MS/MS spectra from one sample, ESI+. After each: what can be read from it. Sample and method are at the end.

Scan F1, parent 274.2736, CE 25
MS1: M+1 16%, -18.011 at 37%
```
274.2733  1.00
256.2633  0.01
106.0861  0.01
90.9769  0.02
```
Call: Composition C16H36NO2+; not identified further. RT = 5.9 min

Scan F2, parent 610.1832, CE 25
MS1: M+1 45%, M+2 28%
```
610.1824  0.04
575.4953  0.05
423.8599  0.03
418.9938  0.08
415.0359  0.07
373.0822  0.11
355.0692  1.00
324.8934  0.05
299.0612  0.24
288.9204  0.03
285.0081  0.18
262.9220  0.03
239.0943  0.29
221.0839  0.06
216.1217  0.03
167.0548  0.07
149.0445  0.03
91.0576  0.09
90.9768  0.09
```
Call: Likely siloxane background ion. RT = 5.9 min

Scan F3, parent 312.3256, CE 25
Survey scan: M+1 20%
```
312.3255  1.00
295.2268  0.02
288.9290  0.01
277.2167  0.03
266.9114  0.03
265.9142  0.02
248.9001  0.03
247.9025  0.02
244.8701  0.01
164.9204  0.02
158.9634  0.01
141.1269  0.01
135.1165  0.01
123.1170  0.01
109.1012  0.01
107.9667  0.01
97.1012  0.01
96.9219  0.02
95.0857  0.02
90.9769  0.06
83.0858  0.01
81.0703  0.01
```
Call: Tentative composition C20H42NO+. The call may need more than this one scan. RT = 5.9 min

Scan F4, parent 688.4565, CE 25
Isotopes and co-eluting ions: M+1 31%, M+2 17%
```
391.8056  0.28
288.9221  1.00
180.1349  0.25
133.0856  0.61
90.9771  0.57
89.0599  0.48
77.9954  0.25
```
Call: By mass alone: 133.0856 C6H13O3+, 89.0599 C4H9O2+. Commonly read as 133.0856 (polyethylene glycol unit), 89.0599 (polyethylene glycol unit), though other structures fit. RT = 5.9 min

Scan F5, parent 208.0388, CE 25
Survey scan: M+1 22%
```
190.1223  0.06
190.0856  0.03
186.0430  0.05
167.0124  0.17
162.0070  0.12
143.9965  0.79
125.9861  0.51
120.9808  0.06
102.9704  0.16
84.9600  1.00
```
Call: Probably not a sample metabolite as such: calcium adduct ion, CaC7H10N3O2+. RT = 5.9 min

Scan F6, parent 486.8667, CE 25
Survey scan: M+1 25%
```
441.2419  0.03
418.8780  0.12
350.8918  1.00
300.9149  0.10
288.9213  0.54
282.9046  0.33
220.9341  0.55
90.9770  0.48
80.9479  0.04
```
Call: Likely inorganic or metal-containing ion. RT = 5.9 min

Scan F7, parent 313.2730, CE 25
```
313.2732  1.00 "C19H37O3+ (precursor)"
271.2256  0.12
266.9107  0.04
257.2461  0.05
248.9010  0.06
239.2362  0.03 "C16H31O+ (C3H6O2 lost)"
235.2043  0.02
217.1946  0.03 "C16H25+ (C3H12O3 lost)"
164.9188  0.05
135.1166  0.02 "C10H15+"
123.1168  0.04 "C9H15+"
111.1172  0.02 "C8H15+"
109.1014  0.08 "C8H13+"
99.0807  0.02 "C6H11O+"
97.1013  0.04 "C7H13+"
96.9221  0.02
95.0858  0.13 "C7H11+"
90.9769  0.09
85.1016  0.10 "C6H13+"
85.0653  0.02 "C5H9O+"
83.0858  0.06 "C6H11+"
81.0704  0.07 "C6H9+"
```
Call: Likely the lipid MG 16:0 (C19H38O4, [M+H-H2O]+). RT = 5.9 min

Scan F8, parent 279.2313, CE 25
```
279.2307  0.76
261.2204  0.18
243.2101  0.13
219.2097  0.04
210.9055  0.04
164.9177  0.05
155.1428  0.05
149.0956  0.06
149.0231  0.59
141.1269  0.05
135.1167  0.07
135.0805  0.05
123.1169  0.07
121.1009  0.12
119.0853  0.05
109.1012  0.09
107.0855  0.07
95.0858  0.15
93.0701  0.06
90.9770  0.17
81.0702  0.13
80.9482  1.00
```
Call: Composition C18H31O2+; not identified further. The spectrum may be mixed. RT = 5.9 min

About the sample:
Species: Homo sapiens
Acquired on: ABI Sciex 6600 TripleTOF
Genotype: wild type
Strain: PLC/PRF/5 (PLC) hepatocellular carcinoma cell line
Material: Cultured cells
Sample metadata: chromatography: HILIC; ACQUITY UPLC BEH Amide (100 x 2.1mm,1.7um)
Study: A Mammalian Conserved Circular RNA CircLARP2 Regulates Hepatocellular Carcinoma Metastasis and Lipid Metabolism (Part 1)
